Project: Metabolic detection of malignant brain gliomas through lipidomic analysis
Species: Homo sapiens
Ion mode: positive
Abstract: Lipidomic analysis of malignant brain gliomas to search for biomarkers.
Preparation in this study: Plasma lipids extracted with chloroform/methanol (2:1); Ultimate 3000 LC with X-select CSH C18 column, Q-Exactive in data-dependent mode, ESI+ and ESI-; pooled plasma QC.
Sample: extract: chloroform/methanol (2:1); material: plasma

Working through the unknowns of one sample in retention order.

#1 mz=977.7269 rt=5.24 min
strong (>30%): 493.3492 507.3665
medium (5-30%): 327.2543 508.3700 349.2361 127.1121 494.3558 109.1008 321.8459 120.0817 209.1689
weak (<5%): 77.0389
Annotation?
Small ions: 120.0817 C8H10N+, 109.1008 C8H13+.

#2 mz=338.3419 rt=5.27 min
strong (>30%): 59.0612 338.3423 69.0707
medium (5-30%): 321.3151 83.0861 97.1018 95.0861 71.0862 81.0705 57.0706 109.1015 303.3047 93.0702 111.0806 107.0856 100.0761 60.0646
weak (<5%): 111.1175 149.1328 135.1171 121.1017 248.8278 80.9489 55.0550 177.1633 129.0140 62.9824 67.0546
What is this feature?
Ion formula C22H44NO+; adduct and structure open. Confidence 0.97.
Assigned peaks: 338.3423 C22H44NO+ (precursor) | 321.3151 C22H41O+ (NH3 lost) | 303.3047 C22H39+ (H2O + NH3 lost) | 149.1328 C11H17+ | 135.1171 C10H15+ | 121.1017 C9H13+ | 111.1175 C8H15+ | 111.0806 C7H11O+ | 109.1015 C8H13+ | 107.0856 C8H11+ | 100.0761 C5H10NO+ | 97.1018 C7H13+ | 95.0861 C7H11+ | 93.0702 C7H9+ | 83.0861 C6H11+ | 81.0705 C6H9+ | 71.0862 C5H11+ | 69.0707 C5H9+ | 57.0706 C4H9+

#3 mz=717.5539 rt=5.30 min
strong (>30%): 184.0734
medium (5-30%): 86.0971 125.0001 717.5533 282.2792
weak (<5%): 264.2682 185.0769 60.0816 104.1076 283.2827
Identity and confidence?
Tentative composition C39H78N2O7P+.
Assigned peaks: 717.5533 C39H78N2O7P+ (precursor) | 282.2792 C18H36NO+ | 184.0734 C5H15NO4P+ | 125.0001 C2H6O4P+ | 86.0971 C5H12N+

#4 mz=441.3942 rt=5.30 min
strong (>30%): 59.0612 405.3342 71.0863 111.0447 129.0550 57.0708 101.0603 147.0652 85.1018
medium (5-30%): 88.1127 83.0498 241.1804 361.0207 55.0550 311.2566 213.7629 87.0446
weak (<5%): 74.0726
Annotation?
Likely formula C27H52O4 ([M+H]+, ion C27H53O4+). Confidence 0.89.
Assigned peaks: 241.1804 C14H25O3+ | 147.0652 C6H11O4+ | 129.0550 C6H9O3+ | 111.0447 C6H7O2+ | 101.0603 C5H9O2+ | 87.0446 C4H7O2+ | 85.1018 C6H13+ | 83.0498 C5H7O+ | 71.0863 C5H11+ | 57.0708 C4H9+ | 55.0550 C4H7+
Candidates for C27H52O4 [M+H]+, with the chance of each: CCCCCCCCCCCCCOC(=O)CCCCC(=O)OCCCCCCCC (in silico): 0.14 | other: 0.86

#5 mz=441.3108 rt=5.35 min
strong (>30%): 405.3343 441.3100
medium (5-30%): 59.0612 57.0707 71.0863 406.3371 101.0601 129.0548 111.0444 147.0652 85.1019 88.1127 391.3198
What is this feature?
Precursor loses HCl to 405.3343. Small ions: 88.1127 C5H14N+, 85.1019 C6H13+, 71.0863 C5H11+, 59.0612 C2H7N2+, 57.0707 C4H9+.

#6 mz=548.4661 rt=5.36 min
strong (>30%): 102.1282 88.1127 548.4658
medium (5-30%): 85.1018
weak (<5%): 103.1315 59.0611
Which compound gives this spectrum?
Tentative composition C32H63NNaO4+. This ion alone may not settle the call. Confidence 0.89.
Assigned peaks: 548.4658 C32H63NNaO4+ (precursor) | 102.1282 C6H16N+ | 88.1127 C5H14N+ | 85.1018 C6H13+

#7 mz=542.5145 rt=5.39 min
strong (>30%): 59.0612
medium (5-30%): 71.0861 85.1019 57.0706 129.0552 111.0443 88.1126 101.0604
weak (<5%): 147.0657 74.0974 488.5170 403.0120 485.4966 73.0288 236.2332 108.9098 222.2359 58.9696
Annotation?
Small ions: 129.0552 C6H9O3+, 101.0604 C5H9O2+, 88.1126 C5H14N+, 85.1019 C6H13+, 71.0861 C5H11+, 59.0612 C2H7N2+, 57.0706 C4H9+.

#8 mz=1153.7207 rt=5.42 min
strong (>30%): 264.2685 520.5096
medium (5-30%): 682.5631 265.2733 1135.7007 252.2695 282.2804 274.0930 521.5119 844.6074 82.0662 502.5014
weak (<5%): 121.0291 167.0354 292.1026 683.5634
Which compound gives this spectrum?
[M+H]+ of C57H104N2O21; a weak lead is GM3 d18:1/16:0, CCCCCCCCCCCCCC=CC(O)C(COC1OC(CO)C(OC2OC(CO)C(O)C(OC3(C(=O)O)CC(O)C(NC(C)=O)C(C(O)C(O)CO)O3)C2O)C(O)C1O)NC(=O)CCCCCCCCCCCCCCC or something close to it. Confidence 0.67.
Assigned peaks: 682.5631 C40H76NO7+ | 502.5014 C34H64NO+ | 282.2804 C18H36NO+ | 274.0930 C11H16NO7+ | 264.2685 C18H34N+ | 252.2695 C17H34N+ | 82.0662 C5H8N+
Candidates for C57H104N2O21 [M+H]+, with the chance of each: GM3 d18:1/16:0, CCCCCCCCCCCCCC=CC(O)C(COC1OC(CO)C(OC2OC(CO)C(O)C(OC3(C(=O)O)CC(O)C(NC(C)=O)C(C(O)C(O)CO)O3)C2O)C(O)C1O)NC(=O)CCCCCCCCCCCCCCC: 0.67 | other: 0.33

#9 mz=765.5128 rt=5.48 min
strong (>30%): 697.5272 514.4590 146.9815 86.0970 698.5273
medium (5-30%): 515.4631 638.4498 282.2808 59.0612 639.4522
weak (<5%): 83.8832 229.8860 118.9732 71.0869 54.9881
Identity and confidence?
Small ions: 86.0970 C5H12N+, 59.0612 C2H7N2+. Often a marker: 86.0970 (leucine or isoleucine immonium); isomers are possible.

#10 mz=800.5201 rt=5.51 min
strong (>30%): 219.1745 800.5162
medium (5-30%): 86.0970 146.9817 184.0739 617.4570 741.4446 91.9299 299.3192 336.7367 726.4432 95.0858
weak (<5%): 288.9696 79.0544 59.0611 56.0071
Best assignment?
Likely formula C44H76NO8P ([M+Na]+, ion C44H76NNaO8P+). This scan alone may not settle the call. Confidence 0.72.
Assigned peaks: 800.5162 C44H76NNaO8P+ (precursor) | 219.1745 C15H23O+ | 146.9817 C2H5NaO4P+ | 95.0858 C7H11+ | 86.0970 C5H12N+ | 79.0544 C6H7+

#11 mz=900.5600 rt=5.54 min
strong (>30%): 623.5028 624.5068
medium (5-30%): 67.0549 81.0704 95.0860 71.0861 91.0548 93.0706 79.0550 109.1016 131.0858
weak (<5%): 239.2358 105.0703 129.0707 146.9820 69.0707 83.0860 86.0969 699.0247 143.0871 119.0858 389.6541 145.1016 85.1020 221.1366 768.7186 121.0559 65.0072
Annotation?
A weak lead: PI 38:6, C47H79O13P, [M+NH4]+. Confidence 0.55.
Assigned peaks: 131.0858 C10H11+ | 129.0707 C10H9+ | 109.1016 C8H13+ | 105.0703 C8H9+ | 95.0860 C7H11+ | 93.0706 C7H9+ | 91.0548 C7H7+ | 83.0860 C6H11+ | 81.0704 C6H9+ | 79.0550 C6H7+ | 71.0861 C5H11+ | 69.0707 C5H9+ | 67.0549 C5H7+

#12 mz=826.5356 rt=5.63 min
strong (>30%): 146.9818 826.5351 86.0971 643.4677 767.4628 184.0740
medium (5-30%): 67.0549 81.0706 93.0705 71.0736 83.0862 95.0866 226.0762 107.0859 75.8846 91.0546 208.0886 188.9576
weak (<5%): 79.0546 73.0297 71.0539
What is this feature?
Likely formula C46H78NO8P ([M+Na]+, ion C46H78NNaO8P+). Confidence 0.81.
Assigned peaks: 826.5351 C46H78NNaO8P+ (precursor) | 767.4628 C43H69NaO8P+ (C3H9N lost) | 188.9576 C3H3NaO6P+ | 146.9818 C2H5NaO4P+ | 107.0859 C8H11+ | 95.0866 C7H11+ | 93.0705 C7H9+ | 91.0546 C7H7+ | 86.0971 C5H12N+ | 83.0862 C6H11+ | 81.0706 C6H9+ | 79.0546 C6H7+ | 67.0549 C5H7+

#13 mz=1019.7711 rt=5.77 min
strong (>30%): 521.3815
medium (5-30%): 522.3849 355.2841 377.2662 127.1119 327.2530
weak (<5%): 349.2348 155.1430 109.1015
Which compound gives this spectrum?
Ion formula C58H108NaO12+; adduct and structure open. Some main peaks are unassigned, so the spectrum may be mixed.

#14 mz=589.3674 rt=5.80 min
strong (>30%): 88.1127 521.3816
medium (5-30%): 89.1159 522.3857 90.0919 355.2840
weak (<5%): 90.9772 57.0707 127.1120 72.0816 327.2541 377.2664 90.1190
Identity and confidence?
Small ions: 90.0919 C4H12NO+, 88.1127 C5H14N+. Formula candidates: C33H53N2O5S+, score 0.15.

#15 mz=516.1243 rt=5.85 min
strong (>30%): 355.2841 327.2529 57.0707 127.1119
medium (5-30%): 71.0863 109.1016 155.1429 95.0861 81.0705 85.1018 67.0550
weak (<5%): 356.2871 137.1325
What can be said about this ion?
Small ions: 109.1016 C8H13+, 95.0861 C7H11+, 85.1018 C6H13+, 81.0705 C6H9+, 71.0863 C5H11+, 67.0550 C5H7+, 57.0707 C4H9+.

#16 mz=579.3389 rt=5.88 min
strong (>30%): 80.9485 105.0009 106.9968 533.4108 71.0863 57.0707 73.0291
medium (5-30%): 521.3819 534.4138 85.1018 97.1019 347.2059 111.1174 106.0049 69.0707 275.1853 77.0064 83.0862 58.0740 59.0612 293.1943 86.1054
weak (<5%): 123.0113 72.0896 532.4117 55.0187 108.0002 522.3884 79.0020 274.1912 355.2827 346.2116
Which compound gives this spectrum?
Small ions: 111.1174 C8H15+, 97.1019 C7H13+, 85.1018 C6H13+, 83.0862 C6H11+, 73.0291 C3H5O2+, 71.0863 C5H11+, 69.0707 C5H9+, 59.0612 C2H7N2+, 57.0707 C4H9+.
